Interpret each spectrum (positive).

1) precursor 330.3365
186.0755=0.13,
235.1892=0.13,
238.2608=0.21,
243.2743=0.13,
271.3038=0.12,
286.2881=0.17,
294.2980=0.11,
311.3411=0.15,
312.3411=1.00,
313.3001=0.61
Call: Best ion formula, uncertain: C20H44NO2+. Some main peaks are unassigned, so the spectrum may be mixed. It comes off at 30.2 min.

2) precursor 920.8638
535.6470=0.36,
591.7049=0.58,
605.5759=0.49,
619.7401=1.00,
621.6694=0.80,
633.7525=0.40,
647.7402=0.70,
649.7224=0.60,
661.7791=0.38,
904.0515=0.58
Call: Best ion formula, uncertain: C58H114NO6+. It comes off at 30.2 min.

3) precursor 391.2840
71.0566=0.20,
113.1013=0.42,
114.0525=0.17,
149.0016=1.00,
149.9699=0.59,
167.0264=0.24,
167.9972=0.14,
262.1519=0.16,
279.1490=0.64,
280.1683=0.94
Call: Best ion formula, uncertain: C24H39O4+. This scan alone may not settle the call. Some main peaks are unassigned, so the spectrum may be mixed. It comes off at 30.3 min.

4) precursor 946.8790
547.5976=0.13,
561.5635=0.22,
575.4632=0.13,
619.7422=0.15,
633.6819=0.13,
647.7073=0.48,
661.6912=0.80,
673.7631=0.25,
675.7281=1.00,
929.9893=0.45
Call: Best ion formula, uncertain: C60H116NO6+. It comes off at 30.3 min.

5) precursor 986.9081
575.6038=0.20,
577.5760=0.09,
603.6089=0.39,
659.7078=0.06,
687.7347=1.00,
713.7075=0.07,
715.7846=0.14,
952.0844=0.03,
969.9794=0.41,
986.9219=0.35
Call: Best ion formula, uncertain: C63H120NO6+. It comes off at 30.3 min.

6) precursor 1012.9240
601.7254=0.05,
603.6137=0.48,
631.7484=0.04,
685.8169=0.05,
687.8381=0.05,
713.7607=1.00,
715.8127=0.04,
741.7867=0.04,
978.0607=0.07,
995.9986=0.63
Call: Composition C65H122NO6+; not identified further. This scan alone may not settle the call. It comes off at 30.4 min.

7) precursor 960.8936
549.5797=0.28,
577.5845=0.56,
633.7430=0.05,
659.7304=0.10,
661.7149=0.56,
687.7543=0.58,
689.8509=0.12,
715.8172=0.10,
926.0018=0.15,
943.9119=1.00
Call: Best ion formula, uncertain: C61H118NO6+. It comes off at 30.4 min.

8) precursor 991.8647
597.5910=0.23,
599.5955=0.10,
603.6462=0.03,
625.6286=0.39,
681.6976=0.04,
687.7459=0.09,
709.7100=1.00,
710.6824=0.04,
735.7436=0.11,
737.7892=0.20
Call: Best ion formula, uncertain: C63H116NaO6+. It comes off at 30.4 min.

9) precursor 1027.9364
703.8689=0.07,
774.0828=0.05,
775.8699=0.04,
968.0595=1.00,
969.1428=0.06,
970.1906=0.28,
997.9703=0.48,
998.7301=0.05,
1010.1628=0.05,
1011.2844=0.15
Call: Best ion formula, uncertain: C65H123N2O6+. Another ion of the same compound would help confirm this. It comes off at 30.5 min.

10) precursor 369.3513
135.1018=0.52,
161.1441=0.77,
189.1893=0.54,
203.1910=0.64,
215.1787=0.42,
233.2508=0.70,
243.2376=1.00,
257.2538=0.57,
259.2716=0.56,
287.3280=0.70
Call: Composition C27H45+; not identified further. This scan alone may not settle the call. Some main peaks are unassigned, so the spectrum may be mixed. It comes off at 30.6 min.

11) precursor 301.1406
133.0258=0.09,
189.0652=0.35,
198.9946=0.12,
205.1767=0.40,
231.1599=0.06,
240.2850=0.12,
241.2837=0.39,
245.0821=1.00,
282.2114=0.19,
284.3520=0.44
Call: Best ion formula, uncertain: C16H22NaO4+. This scan alone may not settle the call. Some main peaks are unassigned, so the spectrum may be mixed. It comes off at 30.7 min.

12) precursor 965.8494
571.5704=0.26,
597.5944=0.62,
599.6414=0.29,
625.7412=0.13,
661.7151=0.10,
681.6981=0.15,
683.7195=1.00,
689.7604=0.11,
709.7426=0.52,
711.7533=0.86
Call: Best ion formula, uncertain: C61H114NaO6+. Another ion of the same compound would help confirm this. It comes off at 30.7 min.

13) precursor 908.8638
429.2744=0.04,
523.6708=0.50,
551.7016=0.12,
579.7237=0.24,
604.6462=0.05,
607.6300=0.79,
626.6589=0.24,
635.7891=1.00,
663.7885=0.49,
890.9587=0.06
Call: Best ion formula, uncertain: C57H114NO6+. It comes off at 30.7 min.

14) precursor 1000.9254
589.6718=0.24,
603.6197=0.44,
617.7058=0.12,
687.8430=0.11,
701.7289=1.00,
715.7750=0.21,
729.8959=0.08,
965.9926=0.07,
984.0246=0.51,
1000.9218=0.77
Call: Best ion formula, uncertain: C64H122NO6+. It comes off at 30.9 min.

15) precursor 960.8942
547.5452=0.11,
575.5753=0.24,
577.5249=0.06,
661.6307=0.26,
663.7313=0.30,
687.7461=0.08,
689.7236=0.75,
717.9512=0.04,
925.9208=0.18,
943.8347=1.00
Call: Best ion formula, uncertain: C61H118NO6+. It comes off at 30.9 min.

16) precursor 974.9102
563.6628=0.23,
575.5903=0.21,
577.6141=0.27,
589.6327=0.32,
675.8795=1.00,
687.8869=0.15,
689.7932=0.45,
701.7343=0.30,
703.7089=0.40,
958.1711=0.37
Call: Best ion formula, uncertain: C62H120NO6+. It comes off at 31.0 min.

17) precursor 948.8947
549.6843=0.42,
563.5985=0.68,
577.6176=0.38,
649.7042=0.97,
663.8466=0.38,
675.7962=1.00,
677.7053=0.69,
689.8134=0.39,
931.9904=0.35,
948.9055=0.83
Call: Best ion formula, uncertain: C60H118NO6+. It comes off at 31.0 min.

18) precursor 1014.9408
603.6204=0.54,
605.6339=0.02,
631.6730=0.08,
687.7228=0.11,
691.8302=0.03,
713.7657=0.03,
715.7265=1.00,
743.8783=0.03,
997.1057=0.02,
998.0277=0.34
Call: Composition C65H124NO6+; not identified further. This scan alone may not settle the call. It comes off at 31.2 min.

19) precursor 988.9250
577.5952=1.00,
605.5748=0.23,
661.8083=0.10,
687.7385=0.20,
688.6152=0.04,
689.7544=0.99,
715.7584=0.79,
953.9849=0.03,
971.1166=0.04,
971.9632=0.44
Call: Best ion formula, uncertain: C63H122NO6+. Class: Glycerolipids. (p = 0.85). It comes off at 31.3 min.

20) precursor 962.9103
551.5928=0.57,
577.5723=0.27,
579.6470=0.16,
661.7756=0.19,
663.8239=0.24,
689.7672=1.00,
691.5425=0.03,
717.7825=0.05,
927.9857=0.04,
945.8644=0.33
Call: Best ion formula, uncertain: C61H120NO6+. It comes off at 31.4 min.

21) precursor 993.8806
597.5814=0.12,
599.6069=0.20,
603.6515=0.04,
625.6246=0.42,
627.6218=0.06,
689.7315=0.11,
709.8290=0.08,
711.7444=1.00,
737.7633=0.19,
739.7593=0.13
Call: Composition C63H118NaO6+; not identified further. This scan alone may not settle the call. It comes off at 31.5 min.

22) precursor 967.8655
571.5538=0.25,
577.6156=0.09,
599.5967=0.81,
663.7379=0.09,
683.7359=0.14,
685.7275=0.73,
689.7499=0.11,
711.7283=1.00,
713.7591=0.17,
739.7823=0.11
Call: Best ion formula, uncertain: C61H116NaO6+. Another ion of the same compound would help confirm this. It comes off at 31.6 min.

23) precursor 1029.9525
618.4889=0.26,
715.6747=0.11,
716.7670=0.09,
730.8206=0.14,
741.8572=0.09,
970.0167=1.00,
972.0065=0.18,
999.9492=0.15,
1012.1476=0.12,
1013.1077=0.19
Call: Best ion formula, uncertain: C65H125N2O6+. Another ion of the same compound would help confirm this. It comes off at 31.6 min.

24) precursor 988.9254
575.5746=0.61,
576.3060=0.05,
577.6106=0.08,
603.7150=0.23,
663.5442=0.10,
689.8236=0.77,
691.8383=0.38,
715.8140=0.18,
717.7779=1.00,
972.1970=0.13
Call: Best ion formula, uncertain: C63H122NO6+. It comes off at 31.8 min.

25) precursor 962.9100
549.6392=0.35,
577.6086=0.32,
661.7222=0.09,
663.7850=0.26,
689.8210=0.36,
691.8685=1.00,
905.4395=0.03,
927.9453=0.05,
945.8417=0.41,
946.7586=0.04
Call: Best ion formula, uncertain: C61H120NO6+. It comes off at 31.8 min.

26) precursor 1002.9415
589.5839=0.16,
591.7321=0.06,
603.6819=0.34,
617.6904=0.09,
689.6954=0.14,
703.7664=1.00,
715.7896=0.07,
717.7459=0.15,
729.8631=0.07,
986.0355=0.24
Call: Best ion formula, uncertain: C64H124NO6+. It comes off at 32.0 min.

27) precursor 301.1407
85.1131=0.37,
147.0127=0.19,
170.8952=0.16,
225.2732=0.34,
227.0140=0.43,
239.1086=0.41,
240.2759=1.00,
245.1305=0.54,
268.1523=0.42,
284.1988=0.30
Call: Best ion formula, uncertain: C16H22NaO4+. This scan alone may not settle the call. It comes off at 32.1 min.

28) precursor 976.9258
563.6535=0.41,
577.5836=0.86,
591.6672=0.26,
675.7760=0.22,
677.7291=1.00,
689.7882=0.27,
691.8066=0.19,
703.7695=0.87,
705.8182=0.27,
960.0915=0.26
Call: Best ion formula, uncertain: C62H122NO6+. It comes off at 32.1 min.

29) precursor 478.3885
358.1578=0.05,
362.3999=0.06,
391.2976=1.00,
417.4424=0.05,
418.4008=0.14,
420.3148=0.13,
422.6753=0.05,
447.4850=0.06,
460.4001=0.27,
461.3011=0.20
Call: Best ion formula, uncertain: C29H52NO4+. This scan alone may not settle the call. Some main peaks are unassigned, so the spectrum may be mixed. It comes off at 32.2 min.

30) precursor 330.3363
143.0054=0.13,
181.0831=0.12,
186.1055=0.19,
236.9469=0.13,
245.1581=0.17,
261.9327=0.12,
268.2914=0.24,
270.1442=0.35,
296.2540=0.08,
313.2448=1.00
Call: Best ion formula, uncertain: C20H44NO2+. It comes off at 32.2 min.

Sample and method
Species: Homo sapiens
Acquired on: LTQ Orbitrap Velos
Study design: Lipidomics of human cell lines to see how Zika virus infection changes host lipids, especially sphingolipids. Huh7 cells were mock or Zika infected for 24 and 48 h, HEK293T cells expressed ZIKV NS4B versus empty vector, and Huh7 cells were treated with sphingolipid synthesis inhibitors versus vehicle.
Sample: method: positive ion mode lipidomics, LC-MS/MS; material: cultured cells (lipid extract); strain: Huh7 cell line; dose: 30 uM; time: 72 h
Title: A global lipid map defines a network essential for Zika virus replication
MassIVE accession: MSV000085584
